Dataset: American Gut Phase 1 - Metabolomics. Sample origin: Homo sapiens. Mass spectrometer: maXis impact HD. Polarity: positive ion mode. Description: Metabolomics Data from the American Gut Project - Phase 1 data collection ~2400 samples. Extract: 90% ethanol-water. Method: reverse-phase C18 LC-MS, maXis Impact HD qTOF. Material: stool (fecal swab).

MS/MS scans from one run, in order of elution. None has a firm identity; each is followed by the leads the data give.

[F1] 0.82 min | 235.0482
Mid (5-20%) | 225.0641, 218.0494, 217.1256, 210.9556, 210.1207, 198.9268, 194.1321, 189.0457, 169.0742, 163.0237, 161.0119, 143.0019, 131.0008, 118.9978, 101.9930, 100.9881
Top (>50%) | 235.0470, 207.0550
Likely metal adduct ion. A better scan would help confirm this.

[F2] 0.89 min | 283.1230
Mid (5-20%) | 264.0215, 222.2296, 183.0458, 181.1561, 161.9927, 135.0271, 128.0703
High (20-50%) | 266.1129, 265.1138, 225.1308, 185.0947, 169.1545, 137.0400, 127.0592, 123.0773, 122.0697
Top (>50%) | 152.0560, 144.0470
Fragments with one fitting formula: 128.0703 C6H10NO2+.

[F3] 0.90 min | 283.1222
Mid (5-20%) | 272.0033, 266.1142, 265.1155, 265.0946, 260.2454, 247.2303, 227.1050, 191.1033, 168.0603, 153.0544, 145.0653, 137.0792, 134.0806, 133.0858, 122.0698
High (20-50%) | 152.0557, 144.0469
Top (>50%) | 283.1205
Fragments with one fitting formula: 133.0858 C6H13O3+, 122.0698 C6H8N3+.

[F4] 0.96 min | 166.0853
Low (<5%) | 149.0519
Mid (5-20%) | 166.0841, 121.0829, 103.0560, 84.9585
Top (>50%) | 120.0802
[M+H]+ of C9H11NO2; best candidate, uncertain: Phenylalanine, NC(Cc1ccccc1)C(=O)O. A better scan would help confirm this.
Possible structures for C9H11NO2 [M+H]+ (probability): Phenylalanine, NC(Cc1ccccc1)C(=O)O: 0.51; none of these: 0.49
Annotated peaks: 120.0802: C8H10N+ (loss of CH2O2); 166.0841: precursor

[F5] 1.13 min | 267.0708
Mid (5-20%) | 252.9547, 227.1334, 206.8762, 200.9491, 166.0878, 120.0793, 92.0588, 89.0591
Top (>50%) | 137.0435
Fragments with one fitting formula: 89.0591 C4H9O2+. Ranked ion formulas (unconfirmed): C9H15O9+ 0.15.

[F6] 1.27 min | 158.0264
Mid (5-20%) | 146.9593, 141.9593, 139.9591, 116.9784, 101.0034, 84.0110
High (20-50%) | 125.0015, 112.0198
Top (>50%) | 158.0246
Best ion formula, uncertain: C6H8NO2S+.

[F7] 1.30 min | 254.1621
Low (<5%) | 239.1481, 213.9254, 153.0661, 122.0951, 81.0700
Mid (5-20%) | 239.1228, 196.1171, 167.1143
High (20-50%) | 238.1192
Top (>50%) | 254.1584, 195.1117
Tentatively Verpacamide A, NC(N)=NCCCC1NC(=O)C2CCCN2C1=O or a related isomer (C11H19N5O2, [M+H]+). Likely class: Carboxylic acids and derivatives. A better scan would help confirm this.
Possible structures for C11H19N5O2 [M+H]+ (probability): Verpacamide A, NC(N)=NCCCC1NC(=O)C2CCCN2C1=O: 0.60; none of these: 0.40
Annotated peaks: 81.0700: C6H9+; 122.0951: C8H12N+; 195.1117: C10H15N2O2+ (loss of CH5N3); 254.1584: precursor

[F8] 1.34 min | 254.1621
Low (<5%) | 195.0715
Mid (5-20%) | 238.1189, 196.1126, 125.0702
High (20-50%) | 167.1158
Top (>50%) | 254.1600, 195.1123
Tentatively Verpacamide A, NC(N)=NCCCC1NC(=O)C2CCCN2C1=O or a related isomer (C11H19N5O2, [M+H]+). Likely class: Carboxylic acids and derivatives.
Possible structures for C11H19N5O2 [M+H]+ (probability): Verpacamide A, NC(N)=NCCCC1NC(=O)C2CCCN2C1=O: 0.65; none of these: 0.35
Annotated peaks: 125.0702: C6H9N2O+; 195.1123: C10H15N2O2+ (loss of CH5N3); 254.1600: precursor

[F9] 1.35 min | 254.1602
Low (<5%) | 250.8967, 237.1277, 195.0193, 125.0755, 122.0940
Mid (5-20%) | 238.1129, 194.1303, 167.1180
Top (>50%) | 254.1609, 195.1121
Tentatively Verpacamide A, NC(N)=NCCCC1NC(=O)C2CCCN2C1=O or a related isomer (C11H19N5O2, [M+H]+). Likely class: Carboxylic acids and derivatives. A better scan would help confirm this.
Possible structures for C11H19N5O2 [M+H]+ (probability): Verpacamide A, NC(N)=NCCCC1NC(=O)C2CCCN2C1=O: 0.62; none of these: 0.38
Annotated peaks: 167.1180: C9H15N2O+ (loss of C2H5N3O); 195.1121: C10H15N2O2+ (loss of CH5N3); 254.1609: precursor

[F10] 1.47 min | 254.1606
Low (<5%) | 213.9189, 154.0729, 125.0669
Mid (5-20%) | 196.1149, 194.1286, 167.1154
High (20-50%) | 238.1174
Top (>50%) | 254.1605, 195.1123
Tentatively Verpacamide A, NC(N)=NCCCC1NC(=O)C2CCCN2C1=O or a related isomer (C11H19N5O2, [M+H]+).
Possible structures for C11H19N5O2 [M+H]+ (probability): Verpacamide A, NC(N)=NCCCC1NC(=O)C2CCCN2C1=O: 0.58; none of these: 0.42
Annotated peaks: 167.1154: C7H13N5+•; 194.1286: C10H16N3O+ (loss of CH4N2O); 195.1123: C10H15N2O2+ (loss of CH5N3); 254.1605: precursor

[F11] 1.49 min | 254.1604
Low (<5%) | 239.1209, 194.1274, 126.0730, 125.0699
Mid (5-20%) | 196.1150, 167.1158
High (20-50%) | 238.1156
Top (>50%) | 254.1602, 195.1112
Tentatively Verpacamide A, NC(N)=NCCCC1NC(=O)C2CCCN2C1=O or a related isomer (C11H19N5O2, [M+H]+). A better scan would help confirm this.
Possible structures for C11H19N5O2 [M+H]+ (probability): Verpacamide A, NC(N)=NCCCC1NC(=O)C2CCCN2C1=O: 0.56; none of these: 0.44
Annotated peaks: 125.0699: C6H9N2O+; 194.1274: C10H16N3O+ (loss of CH4N2O); 195.1112: C10H15N2O2+ (loss of CH5N3); 254.1602: precursor

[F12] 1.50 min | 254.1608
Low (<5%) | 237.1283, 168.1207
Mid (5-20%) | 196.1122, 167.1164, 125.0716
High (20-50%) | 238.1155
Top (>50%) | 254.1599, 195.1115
Tentatively Verpacamide A, NC(N)=NCCCC1NC(=O)C2CCCN2C1=O or a related isomer (C11H19N5O2, [M+H]+). Likely class: Carboxylic acids and derivatives. A better scan would help confirm this.
Possible structures for C11H19N5O2 [M+H]+ (probability): Verpacamide A, NC(N)=NCCCC1NC(=O)C2CCCN2C1=O: 0.62; none of these: 0.38
Annotated peaks: 167.1164: C9H15N2O+ (loss of C2H5N3O); 195.1115: C10H15N2O2+ (loss of CH5N3); 254.1599: precursor

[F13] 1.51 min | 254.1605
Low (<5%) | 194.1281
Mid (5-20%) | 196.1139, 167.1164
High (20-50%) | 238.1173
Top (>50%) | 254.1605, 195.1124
Tentatively Verpacamide A, NC(N)=NCCCC1NC(=O)C2CCCN2C1=O or a related isomer (C11H19N5O2, [M+H]+). Likely class: Carboxylic acids and derivatives. A better scan would help confirm this.
Possible structures for C11H19N5O2 [M+H]+ (probability): Verpacamide A, NC(N)=NCCCC1NC(=O)C2CCCN2C1=O: 0.65; none of these: 0.35
Annotated peaks: 167.1164: C9H15N2O+ (loss of C2H5N3O); 194.1281: C10H16N3O+ (loss of CH4N2O); 195.1124: C10H15N2O2+ (loss of CH5N3); 254.1605: precursor

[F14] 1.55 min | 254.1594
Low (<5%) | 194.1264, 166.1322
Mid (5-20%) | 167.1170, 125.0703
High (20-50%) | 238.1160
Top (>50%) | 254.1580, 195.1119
Tentatively Verpacamide A, NC(N)=NCCCC1NC(=O)C2CCCN2C1=O or a related isomer (C11H19N5O2, [M+H]+). Likely class: Carboxylic acids and derivatives.
Possible structures for C11H19N5O2 [M+H]+ (probability): Verpacamide A, NC(N)=NCCCC1NC(=O)C2CCCN2C1=O: 0.56; none of these: 0.44
Annotated peaks: 125.0703: C6H9N2O+; 166.1322: C9H16N3+ (loss of C2H4N2O2); 167.1170: C9H15N2O+ (loss of C2H5N3O); 194.1264: C10H16N3O+ (loss of CH4N2O); 195.1119: C10H15N2O2+ (loss of CH5N3); 254.1580: precursor

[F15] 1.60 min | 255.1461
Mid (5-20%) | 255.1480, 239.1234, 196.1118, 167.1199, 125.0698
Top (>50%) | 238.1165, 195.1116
Ion C11H19N4O3+, likely [M+H]+ of C11H18N4O3; structure open.
Possible structures for C11H18N4O3 [M+H]+ (probability): NC(=O)NCCCC1NC(=O)C2CCCN2C1=O (in silico): 0.22; none of these: 0.78
Annotated peaks: 125.0698: C6H9N2O+; 195.1116: C10H15N2O2+ (loss of CH4N2O); 238.1165: C11H16N3O3+ (loss of NH3); 239.1234: C11H17N3O3+•

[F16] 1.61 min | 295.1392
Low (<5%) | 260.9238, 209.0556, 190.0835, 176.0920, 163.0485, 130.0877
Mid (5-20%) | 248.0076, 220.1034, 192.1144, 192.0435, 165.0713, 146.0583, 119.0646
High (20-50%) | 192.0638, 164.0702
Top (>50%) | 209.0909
Ranked ion formulas (unconfirmed): C13H19N4O4+ 0.17.

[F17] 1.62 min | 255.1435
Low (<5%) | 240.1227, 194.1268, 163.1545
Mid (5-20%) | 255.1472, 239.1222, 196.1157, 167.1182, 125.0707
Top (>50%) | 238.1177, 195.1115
Best ion formula, uncertain: C11H19N4O3+. A better scan would help confirm this.
Annotated peaks: 125.0707: C6H9N2O+; 194.1268: C10H16N3O+ (loss of CH3NO2); 195.1115: C10H15N2O2+ (loss of CH4N2O); 238.1177: C11H16N3O3+ (loss of NH3)

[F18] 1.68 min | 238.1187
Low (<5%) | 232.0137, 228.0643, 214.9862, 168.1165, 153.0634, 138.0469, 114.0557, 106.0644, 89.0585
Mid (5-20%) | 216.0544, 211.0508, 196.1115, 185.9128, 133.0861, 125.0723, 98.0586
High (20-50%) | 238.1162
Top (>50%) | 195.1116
Best ion formula, uncertain: C11H16N3O3+. This ion alone may not settle the call.
Annotated peaks: 98.0586: C5H8NO+; 106.0644: C7H8N+; 195.1116: C10H15N2O2+ (loss of HNCO); 238.1162: precursor

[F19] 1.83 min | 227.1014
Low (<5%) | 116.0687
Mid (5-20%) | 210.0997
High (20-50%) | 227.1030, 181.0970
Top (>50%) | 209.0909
Tentatively Cyclo(Pro-Glu), O=C(O)CCC1NC(=O)C2CCCN2C1=O or a related isomer (C10H14N2O4, [M+H]+). Likely class: Carboxylic acids and derivatives.
Possible structures for C10H14N2O4 [M+H]+ (probability): Cyclo(Pro-Glu), O=C(O)CCC1NC(=O)C2CCCN2C1=O: 0.61; PyroGlu-Pro, O=C1CCC(C(=O)N2CCCC2C(=O)O)N1: 0.03; none of these: 0.36
Annotated peaks: 181.0970: C9H13N2O2+ (loss of CH2O2); 209.0909: C10H13N2O3+ (loss of H2O); 227.1030: precursor

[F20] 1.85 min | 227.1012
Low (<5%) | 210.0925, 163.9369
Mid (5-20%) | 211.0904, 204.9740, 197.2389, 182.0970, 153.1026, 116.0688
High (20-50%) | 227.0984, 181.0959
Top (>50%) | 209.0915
Ion C10H15N2O4+, likely [M+H]+ of C10H14N2O4; structure open. A better scan would help confirm this.
Annotated peaks: 116.0688: C5H10NO2+; 181.0959: C9H13N2O2+ (loss of CH2O2); 209.0915: C10H13N2O3+ (loss of H2O)

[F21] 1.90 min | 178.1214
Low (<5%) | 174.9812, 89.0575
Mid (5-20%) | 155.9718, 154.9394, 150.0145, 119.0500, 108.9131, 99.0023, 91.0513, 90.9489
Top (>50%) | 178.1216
Best ion formula, uncertain: C11H16NO+.

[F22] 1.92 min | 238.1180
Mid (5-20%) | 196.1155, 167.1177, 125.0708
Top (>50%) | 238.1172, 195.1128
Best ion formula, uncertain: C11H16N3O3+.
Possible structures for C11H15N3O3 [M+H]+ (probability): O=C=NCCCCN1C(=O)C2CCCN2C1=O (in silico): 0.10; none of these: 0.90
Annotated peaks: 125.0708: C6H9N2O+; 167.1177: C9H15N2O+ (loss of C2HNO2); 195.1128: C10H15N2O2+ (loss of HNCO); 238.1172: precursor

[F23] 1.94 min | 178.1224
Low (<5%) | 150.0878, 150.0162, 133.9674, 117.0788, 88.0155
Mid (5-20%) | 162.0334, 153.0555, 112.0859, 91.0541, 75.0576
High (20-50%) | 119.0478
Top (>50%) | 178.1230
The ion is C11H16NO+.

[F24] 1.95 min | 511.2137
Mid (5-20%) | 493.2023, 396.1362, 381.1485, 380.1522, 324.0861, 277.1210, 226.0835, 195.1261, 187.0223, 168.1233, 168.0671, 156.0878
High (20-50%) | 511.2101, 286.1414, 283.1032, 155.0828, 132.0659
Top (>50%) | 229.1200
Mass differences fit H2O to 493.2023.

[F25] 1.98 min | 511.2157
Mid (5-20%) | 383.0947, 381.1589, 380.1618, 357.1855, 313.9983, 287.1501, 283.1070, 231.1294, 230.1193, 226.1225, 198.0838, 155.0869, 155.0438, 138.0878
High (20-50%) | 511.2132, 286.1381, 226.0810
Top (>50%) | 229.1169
Fragments with one fitting formula: 155.0438 C6H7N2O3+.
